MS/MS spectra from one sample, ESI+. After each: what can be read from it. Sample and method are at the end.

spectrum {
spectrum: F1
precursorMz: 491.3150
(67.0542 2) C5H7+
(83.0881 3)
(109.1049 1)
(118.1213 3)
(198.1385 3)
(207.1400 1)
(214.1730 2)
(232.1113 2)
(265.0625 1)
(274.0177 1)
(277.1972 1)
(311.1663 1)
(327.0810 1)
(333.2681 1)
(337.2034 1)
(339.1642 2)
(339.1917 1)
(344.2337 2)
(366.2095 1)
(367.2194 1)
(391.3085 2)
(396.2089 1)
(410.3188 1)
(418.3244 1)
(431.2929 25) C28H40NaO2+
(432.2908 9)
(432.3147 1)
(440.2512 2)
(443.2902 1)
(445.2086 2)
(449.3092 2)
(451.3070 2)
(451.3282 4)
(453.3036 2)
(463.1826 2)
(491.3151 100) C30H44NaO4+ precursor
}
Ion formula probably C30H44NaO4+. Retention 7.3 min.

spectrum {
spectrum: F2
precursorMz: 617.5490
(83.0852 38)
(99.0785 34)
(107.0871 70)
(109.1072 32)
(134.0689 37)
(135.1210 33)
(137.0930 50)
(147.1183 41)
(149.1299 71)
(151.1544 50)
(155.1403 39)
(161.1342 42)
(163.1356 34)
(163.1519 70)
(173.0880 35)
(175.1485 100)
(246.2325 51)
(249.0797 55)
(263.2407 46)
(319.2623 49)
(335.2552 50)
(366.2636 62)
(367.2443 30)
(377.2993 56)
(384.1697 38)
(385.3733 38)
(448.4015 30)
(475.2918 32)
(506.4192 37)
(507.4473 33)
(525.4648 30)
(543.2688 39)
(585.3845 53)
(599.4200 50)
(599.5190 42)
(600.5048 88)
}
Ion formula probably C40H73O4+. This ion alone may not settle the call. Retention 7.3 min.

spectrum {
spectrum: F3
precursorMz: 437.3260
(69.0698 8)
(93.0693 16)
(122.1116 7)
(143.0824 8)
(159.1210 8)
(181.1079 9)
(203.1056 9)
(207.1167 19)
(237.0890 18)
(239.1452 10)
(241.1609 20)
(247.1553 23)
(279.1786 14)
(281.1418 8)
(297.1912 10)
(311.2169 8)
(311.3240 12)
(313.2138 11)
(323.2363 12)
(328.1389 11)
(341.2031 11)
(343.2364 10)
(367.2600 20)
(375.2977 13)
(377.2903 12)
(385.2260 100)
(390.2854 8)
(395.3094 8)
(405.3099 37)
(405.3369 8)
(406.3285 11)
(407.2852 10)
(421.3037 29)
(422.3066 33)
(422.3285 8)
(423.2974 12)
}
Small ions: 93.0693 C7H9+, 69.0698 C5H9+. Retention 7.3 min.

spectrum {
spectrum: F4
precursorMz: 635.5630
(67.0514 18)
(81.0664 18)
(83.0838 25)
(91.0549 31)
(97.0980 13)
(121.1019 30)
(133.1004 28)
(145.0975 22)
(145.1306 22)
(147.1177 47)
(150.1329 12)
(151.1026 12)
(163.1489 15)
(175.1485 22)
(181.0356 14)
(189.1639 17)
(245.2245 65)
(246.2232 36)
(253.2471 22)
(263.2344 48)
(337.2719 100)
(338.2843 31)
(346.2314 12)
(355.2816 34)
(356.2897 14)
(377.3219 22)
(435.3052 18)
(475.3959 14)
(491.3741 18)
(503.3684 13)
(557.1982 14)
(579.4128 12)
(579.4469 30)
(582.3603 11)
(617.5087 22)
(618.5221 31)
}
Ion formula probably C40H75O5+. Retention 7.3 min.

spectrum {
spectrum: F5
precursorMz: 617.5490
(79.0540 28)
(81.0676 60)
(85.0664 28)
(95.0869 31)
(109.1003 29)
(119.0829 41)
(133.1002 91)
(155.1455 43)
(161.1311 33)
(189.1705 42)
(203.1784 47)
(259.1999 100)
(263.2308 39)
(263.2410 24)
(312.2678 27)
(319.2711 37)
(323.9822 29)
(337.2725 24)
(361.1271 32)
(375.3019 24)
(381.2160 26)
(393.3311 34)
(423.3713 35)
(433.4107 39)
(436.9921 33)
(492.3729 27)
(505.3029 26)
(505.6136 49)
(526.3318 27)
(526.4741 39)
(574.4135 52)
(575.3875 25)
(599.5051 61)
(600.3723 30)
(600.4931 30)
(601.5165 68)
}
Ion formula probably C40H73O4+. This ion alone may not settle the call. Retention 7.3 min.

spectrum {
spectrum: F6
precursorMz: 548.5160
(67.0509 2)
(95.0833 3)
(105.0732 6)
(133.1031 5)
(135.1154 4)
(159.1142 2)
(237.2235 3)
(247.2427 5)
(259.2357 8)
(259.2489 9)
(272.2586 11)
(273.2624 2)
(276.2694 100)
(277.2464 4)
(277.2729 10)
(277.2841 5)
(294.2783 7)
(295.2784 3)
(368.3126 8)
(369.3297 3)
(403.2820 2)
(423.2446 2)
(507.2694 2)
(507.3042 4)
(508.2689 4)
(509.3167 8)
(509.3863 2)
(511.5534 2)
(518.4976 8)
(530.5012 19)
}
Candidate ion formulas, none certain: C34H66N3O2+ 0.10. Retention 7.3 min.

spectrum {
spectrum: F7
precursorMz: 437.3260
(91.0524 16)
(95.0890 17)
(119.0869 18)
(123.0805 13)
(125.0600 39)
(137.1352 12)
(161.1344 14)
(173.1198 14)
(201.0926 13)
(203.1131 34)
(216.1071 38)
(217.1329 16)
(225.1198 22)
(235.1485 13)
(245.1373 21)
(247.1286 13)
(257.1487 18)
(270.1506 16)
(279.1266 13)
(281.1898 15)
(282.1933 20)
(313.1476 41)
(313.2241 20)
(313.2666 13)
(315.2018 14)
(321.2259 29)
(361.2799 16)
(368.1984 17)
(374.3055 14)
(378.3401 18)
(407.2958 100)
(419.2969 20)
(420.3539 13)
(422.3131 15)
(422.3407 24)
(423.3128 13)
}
Small ions: 125.0600 C7H9O2+, 123.0805 C8H11O+. Retention 7.3 min.

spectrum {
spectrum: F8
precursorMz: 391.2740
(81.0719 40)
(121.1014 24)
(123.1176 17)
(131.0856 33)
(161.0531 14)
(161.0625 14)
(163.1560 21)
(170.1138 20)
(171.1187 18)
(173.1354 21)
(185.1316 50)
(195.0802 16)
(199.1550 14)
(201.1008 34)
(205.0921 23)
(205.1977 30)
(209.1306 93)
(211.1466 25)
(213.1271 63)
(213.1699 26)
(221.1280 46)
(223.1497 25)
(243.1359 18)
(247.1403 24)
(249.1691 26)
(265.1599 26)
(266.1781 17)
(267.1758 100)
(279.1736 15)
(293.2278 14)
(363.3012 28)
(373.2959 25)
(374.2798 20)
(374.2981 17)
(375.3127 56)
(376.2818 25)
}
Small ions: 163.1560 C6H19N4O+, 131.0856 C10H11+, 123.1176 C9H15+, 121.1014 C9H13+. Retention 7.4 min.

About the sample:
Source: Lecanicillium psalliotae
Acquired on: Xevo TQ MS
Medium: brown rice
Strain: H35
Data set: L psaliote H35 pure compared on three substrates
Tags: Hyperparasite fungi
